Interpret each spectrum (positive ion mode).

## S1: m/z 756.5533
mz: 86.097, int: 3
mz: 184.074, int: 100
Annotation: Ion C42H79NO8P+, likely [M+H]+ of C42H78NO8P; structure open. Likely class: Glycerophospholipids. RT = 493 s Collision energy 27.5.
Fragment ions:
m/z 184.074 C5H15NO4P+

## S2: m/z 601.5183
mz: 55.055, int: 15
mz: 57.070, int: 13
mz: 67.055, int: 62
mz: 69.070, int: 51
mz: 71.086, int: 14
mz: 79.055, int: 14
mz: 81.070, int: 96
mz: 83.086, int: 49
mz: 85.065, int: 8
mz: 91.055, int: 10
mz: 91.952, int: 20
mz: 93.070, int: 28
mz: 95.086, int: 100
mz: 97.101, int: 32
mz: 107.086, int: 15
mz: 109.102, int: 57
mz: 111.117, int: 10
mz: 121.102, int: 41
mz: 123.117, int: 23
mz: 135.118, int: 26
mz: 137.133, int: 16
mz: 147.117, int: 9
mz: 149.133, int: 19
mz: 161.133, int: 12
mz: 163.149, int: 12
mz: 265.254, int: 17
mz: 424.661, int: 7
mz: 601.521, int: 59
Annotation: Ion C39H69O4+, likely [M+H-H2O]+ of C39H70O5; structure open. Likely class: Glycerolipids. RT = 496 s Collision energy 27.5.
Fragment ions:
m/z 601.521 C39H69O4+ precursor
m/z 265.254 C18H33O+
m/z 163.149 C12H19+
m/z 161.133 C12H17+
m/z 149.133 C11H17+
m/z 147.117 C11H15+
m/z 137.133 C10H17+
m/z 135.118 C10H15+
m/z 123.117 C9H15+
m/z 121.102 C9H13+
m/z 111.117 C8H15+
m/z 109.102 C8H13+
m/z 107.086 C8H11+
m/z 97.101 C7H13+
m/z 95.086 C7H11+
m/z 93.070 C7H9+
m/z 91.055 C7H7+
m/z 85.065 C5H9O+
m/z 83.086 C6H11+
m/z 81.070 C6H9+
m/z 79.055 C6H7+
m/z 71.086 C5H11+
m/z 69.070 C5H9+
m/z 67.055 C5H7+
m/z 57.070 C4H9+
m/z 55.055 C4H7+

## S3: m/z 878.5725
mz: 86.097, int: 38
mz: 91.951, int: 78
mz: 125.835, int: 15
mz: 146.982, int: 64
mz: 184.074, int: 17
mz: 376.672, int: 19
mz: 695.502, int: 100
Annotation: Ion C50H82NNaO8P+, likely [M+Na]+ of C50H82NO8P; structure open. Likely class: Glycerophospholipids. This scan alone may not settle the call. RT = 496 s Collision energy 27.5.
Fragment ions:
m/z 146.982 C2H5NaO4P+
m/z 86.097 C5H12N+

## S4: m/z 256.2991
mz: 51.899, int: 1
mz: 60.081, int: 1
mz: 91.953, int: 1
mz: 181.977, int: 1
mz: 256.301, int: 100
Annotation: Ion formula C17H38N+; adduct and structure open. RT = 497 s Collision energy 27.5.

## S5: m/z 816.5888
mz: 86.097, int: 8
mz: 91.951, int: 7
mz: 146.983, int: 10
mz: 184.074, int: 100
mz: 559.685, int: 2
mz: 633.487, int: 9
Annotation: Best ion formula, uncertain: C46H84NNaO7P+. Likely class: Glycerophospholipids. RT = 499 s Collision energy 27.5.
Fragment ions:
m/z 146.983 C2H5NaO4P+
m/z 86.097 C5H12N+

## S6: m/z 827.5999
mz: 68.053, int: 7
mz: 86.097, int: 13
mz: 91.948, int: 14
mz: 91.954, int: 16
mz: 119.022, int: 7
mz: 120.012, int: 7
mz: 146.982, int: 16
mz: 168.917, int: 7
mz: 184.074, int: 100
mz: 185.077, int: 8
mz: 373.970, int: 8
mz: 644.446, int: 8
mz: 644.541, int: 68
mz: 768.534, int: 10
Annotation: Likely the lipid PC 38:4;O (C46H84NO9P, [M+H]+). The selected precursor is its M+1 isotope peak. RT = 499 s Collision energy 27.5.

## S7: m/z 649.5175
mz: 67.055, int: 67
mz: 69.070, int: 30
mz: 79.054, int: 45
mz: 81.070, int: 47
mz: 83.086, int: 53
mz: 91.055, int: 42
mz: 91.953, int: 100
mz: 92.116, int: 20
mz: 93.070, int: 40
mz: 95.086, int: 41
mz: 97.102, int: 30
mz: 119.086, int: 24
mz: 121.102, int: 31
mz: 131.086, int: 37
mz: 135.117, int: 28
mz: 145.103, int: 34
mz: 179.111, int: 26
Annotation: Ion formula C43H69O4+; adduct and structure open. RT = 499 s Collision energy 27.5.
Fragment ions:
m/z 145.103 C11H13+
m/z 135.117 C10H15+
m/z 131.086 C10H11+
m/z 121.102 C9H13+
m/z 119.086 C9H11+
m/z 97.102 C7H13+
m/z 95.086 C7H11+
m/z 93.070 C7H9+
m/z 91.055 C7H7+
m/z 83.086 C6H11+
m/z 81.070 C6H9+
m/z 79.054 C6H7+
m/z 69.070 C5H9+
m/z 67.055 C5H7+

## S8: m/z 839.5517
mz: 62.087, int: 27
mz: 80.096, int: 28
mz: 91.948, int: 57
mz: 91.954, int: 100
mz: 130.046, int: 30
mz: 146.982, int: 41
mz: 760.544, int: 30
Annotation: Best ion formula, uncertain: C45H80N2O10P+. Another ion of the same compound would help confirm this. Much of the strong signal is not assigned to this ion. RT = 499 s Collision energy 27.5.

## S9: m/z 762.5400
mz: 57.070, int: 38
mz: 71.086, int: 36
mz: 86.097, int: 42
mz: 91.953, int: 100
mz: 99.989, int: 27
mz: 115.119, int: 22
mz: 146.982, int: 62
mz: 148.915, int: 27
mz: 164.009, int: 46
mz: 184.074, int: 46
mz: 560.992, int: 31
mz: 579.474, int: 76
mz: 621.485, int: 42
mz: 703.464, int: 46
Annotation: Ion formula C42H78NNaO7P+; adduct and structure open. Likely class: Glycerophospholipids. RT = 499 s Collision energy 27.5.
Fragment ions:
m/z 164.009 C2H8NNaO4P+
m/z 146.982 C2H5NaO4P+
m/z 86.097 C5H12N+
m/z 71.086 C5H11+
m/z 57.070 C4H9+

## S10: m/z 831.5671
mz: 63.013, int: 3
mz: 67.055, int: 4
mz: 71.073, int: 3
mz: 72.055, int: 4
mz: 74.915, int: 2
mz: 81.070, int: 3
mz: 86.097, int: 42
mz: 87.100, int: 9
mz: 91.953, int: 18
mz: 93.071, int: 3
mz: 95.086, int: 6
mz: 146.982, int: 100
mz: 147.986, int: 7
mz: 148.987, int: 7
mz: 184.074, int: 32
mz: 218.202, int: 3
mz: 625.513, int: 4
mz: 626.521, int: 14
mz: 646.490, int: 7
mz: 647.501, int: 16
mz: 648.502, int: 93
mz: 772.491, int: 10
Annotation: By mass alone: 95.086 C7H11+, 86.097 C5H12N+. RT = 503 s Collision energy 27.5.

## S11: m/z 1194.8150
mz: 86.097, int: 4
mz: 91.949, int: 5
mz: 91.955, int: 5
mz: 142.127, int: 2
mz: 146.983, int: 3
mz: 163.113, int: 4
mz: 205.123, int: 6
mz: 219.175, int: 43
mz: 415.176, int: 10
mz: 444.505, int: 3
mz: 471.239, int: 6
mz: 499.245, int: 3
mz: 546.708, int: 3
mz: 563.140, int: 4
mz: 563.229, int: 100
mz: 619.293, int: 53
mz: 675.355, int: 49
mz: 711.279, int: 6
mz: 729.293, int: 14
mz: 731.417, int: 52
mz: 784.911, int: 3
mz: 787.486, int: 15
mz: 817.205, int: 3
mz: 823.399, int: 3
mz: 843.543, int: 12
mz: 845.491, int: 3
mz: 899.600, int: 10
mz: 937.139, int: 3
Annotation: Best ion formula, uncertain: C73H112NO12+. RT = 503 s Collision energy 27.5.
Fragment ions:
m/z 899.600 C56H83O9+
m/z 843.543 C52H75O9+
m/z 787.486 C48H67O9+
m/z 731.417 C44H59O9+
m/z 729.293 C41H45O12+
m/z 675.355 C40H51O9+
m/z 471.239 C27H35O7+
m/z 415.176 C23H27O7+
m/z 219.175 C15H23O+
m/z 205.123 C13H17O2+
m/z 163.113 C11H15O+

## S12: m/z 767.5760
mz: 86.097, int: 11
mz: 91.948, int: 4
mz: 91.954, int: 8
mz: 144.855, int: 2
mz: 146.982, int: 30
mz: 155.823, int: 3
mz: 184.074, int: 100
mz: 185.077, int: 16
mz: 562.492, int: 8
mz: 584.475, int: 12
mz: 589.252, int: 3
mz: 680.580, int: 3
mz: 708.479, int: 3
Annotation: Ion formula C44H81NO7P+; adduct and structure open. Likely class: Glycerophospholipids. The selected precursor is its M+1 isotope peak. The spectrum may be mixed. RT = 503 s Collision energy 27.5.

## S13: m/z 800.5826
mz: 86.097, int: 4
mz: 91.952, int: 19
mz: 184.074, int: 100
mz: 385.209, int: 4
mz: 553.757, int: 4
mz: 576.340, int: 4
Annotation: Likely the lipid PC 36:3;O (C44H82NO9P, [M+H]+). RT = 504 s Collision energy 27.5.
Fragment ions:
m/z 184.074 C5H15NO4P+
m/z 86.097 C5H12N+

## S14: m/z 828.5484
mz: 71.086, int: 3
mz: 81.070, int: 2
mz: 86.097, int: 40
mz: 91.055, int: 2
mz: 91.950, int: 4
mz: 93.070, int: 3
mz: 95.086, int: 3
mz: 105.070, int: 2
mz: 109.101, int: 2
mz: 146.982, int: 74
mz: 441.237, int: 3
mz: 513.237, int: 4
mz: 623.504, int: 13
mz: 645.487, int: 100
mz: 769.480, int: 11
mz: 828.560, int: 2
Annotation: Ion C46H80NNaO8P+, likely [M+Na]+ of C46H80NO8P; structure open. RT = 505 s Collision energy 27.5.
Fragment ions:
m/z 828.560 C46H80NNaO8P+ precursor
m/z 769.480 C43H71NaO8P+ (C3H9N lost)
m/z 513.237 C27H39NaO6P+
m/z 146.982 C2H5NaO4P+
m/z 86.097 C5H12N+

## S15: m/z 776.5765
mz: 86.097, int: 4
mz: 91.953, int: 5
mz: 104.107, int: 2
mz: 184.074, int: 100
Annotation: Likely the lipid PC 34:1;O (C42H82NO9P, [M+H]+). The spectrum may be mixed. RT = 506 s Collision energy 27.5.
Fragment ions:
m/z 184.074 C5H15NO4P+

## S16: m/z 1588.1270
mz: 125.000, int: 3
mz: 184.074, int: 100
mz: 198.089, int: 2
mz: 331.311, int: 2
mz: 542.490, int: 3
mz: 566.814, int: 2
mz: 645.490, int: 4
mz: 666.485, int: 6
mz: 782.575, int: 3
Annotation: Best ion formula, uncertain: C90H161N2O16P2+. RT = 508 s Collision energy 27.5.
Fragment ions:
m/z 184.074 C5H15NO4P+

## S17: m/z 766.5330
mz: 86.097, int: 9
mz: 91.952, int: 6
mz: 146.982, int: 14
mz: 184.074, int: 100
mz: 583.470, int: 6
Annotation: Best ion formula, uncertain: C41H78NNaO8P+. Another ion of the same compound would help confirm this. The spectrum may be mixed. RT = 508 s Collision energy 27.5.
Fragment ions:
m/z 146.982 C2H5NaO4P+
m/z 86.097 C5H12N+

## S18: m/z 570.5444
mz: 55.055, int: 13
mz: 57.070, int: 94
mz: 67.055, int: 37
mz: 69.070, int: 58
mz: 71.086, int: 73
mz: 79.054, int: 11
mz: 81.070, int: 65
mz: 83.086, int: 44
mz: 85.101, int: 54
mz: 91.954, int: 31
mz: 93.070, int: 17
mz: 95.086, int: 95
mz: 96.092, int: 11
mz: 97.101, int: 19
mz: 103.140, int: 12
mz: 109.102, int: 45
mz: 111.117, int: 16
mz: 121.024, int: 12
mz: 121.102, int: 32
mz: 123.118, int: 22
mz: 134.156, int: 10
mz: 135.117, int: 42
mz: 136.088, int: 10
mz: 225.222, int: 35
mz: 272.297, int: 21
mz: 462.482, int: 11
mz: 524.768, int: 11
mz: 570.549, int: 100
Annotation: Ranked ion formulas (unconfirmed): C35H72NO4+ 0.84. Under C35H72NO4+: main product ions: 272.297 C17H38NO+, 225.222 C15H29O+, 135.117 C10H15+, 123.118 C9H15+, 121.102 C9H13+, 111.117 C8H15+, 109.102 C8H13+, 97.101 C7H13+, 95.086 C7H11+, 93.070 C7H9+, 85.101 C6H13+, 83.086 C6H11+, 81.070 C6H9+, 79.054 C6H7+, 71.086 C5H11+, 69.070 C5H9+, 67.055 C5H7+, 57.070 C4H9+, 55.055 C4H7+. RT = 508 s Collision energy 27.5.

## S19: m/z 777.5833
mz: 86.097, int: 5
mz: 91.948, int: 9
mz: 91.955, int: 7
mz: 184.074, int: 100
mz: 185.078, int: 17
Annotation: Tentatively the lipid PC 34:1;O (C42H82NO9P, [M+H]+). The selected precursor is its M+1 isotope peak. The spectrum may be mixed. RT = 508 s Collision energy 27.5.

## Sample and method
Acquired on: Thermo Q Exactive Orbitrap
Run type: pooled QC
This injection: chromatography: Reversed phase; Thermo Acclaim C30 (150 x 2.1mm,3um); material: Blood (plasma)
Data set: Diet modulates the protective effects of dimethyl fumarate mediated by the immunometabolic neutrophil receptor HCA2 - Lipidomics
